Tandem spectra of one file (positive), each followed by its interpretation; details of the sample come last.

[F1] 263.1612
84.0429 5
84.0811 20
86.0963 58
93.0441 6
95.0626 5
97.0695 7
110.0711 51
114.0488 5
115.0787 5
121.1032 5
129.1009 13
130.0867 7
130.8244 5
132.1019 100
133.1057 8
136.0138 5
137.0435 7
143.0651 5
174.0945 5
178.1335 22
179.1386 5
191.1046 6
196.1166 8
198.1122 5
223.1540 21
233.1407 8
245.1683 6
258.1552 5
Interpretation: Fragments with one fitting formula: 130.0867 C6H12NO2+, 86.0963 C5H12N+, 84.0811 C5H10N+. Often a marker: 86.0963 (leucine or isoleucine immonium), 84.0811 (lysine or pipecolate immonium); isomers are possible. Ranked ion formulas (unconfirmed): C11H23N2O5+ 0.09. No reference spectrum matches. Retention 24 s.

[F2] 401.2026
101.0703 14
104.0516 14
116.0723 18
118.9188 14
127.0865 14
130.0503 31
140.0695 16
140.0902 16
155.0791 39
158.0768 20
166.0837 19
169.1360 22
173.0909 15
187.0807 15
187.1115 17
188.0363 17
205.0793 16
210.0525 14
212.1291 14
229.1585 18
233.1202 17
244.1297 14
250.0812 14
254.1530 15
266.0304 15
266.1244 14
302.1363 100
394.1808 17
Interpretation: Fragments with one fitting formula: 101.0703 C4H9N2O+. Formula: undetermined. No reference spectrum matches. Retention 84 s.

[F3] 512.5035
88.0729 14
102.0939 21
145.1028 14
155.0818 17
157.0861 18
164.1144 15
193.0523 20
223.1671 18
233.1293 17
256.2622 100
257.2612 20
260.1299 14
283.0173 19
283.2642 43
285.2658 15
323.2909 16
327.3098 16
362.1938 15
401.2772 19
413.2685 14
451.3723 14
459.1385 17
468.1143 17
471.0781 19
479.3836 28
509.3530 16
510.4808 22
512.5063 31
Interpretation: Tentative composition C32H66NO3+. Much of the strong signal is not assigned to this ion. Retention 549 s.

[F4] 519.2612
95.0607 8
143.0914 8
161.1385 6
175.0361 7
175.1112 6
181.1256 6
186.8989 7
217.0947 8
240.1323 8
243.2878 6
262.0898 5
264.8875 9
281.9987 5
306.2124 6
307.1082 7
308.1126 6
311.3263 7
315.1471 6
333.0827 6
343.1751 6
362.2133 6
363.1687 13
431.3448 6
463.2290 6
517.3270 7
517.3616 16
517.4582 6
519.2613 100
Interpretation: Fragments with one fitting formula: 161.1385 C6H17N4O+, 143.0914 C5H11N4O+, 95.0607 C5H7N2+. Formula: undetermined. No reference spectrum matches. Retention 501 s.

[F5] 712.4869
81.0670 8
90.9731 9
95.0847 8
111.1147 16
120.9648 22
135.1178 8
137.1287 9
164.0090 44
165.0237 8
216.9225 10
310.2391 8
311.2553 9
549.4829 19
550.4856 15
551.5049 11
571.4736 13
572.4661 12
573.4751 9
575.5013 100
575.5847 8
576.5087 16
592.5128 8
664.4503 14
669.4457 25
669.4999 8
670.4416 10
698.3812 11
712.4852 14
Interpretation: Ion C37H72NNaO8P+, likely [M+Na]+ of C37H72NO8P; structure open. Likely class: Glycerophospholipids. Confidence 0.86. Retention 794 s.
Annotated peaks: 712.4852 = C37H72NNaO8P+ (precursor); 670.4416 = C34H66NNaO8P+; 669.4457 = C35H67NaO8P+; 576.5087 = C33H71NO4P+; 575.5013 = C35H68NaO4+; 551.5049 = C35H67O4+; 95.0847 = C7H11+

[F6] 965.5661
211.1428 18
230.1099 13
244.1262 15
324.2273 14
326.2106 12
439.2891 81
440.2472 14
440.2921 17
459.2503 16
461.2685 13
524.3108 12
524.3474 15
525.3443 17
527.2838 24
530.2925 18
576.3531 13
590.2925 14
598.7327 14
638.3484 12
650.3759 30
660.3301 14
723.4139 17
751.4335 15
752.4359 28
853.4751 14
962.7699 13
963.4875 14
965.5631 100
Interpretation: Formula: undetermined. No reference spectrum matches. Retention 219 s.

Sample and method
Source given for the study: Homo sapiens
MS platform: maXis
Preparation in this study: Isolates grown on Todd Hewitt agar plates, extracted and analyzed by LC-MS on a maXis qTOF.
Medium: Todd Hewitt agar
Material: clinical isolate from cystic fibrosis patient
Dataset: CF Strains Todd Hewitt Agar
Accession: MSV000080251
